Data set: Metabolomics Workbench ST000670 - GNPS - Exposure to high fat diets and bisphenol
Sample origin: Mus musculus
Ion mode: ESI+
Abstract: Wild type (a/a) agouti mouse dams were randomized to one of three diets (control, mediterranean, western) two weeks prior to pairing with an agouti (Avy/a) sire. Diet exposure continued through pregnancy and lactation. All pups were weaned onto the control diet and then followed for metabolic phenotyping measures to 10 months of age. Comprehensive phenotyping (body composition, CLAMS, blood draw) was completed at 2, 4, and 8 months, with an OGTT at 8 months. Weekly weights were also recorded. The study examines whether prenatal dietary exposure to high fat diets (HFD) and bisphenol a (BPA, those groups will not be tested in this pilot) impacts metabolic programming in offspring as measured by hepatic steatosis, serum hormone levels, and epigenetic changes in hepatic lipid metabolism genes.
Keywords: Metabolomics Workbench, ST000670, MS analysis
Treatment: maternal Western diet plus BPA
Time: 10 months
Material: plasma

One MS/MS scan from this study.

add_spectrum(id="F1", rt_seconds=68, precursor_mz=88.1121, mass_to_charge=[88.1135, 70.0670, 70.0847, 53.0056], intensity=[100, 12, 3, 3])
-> Ion formula C5H14N+; adduct and structure open.
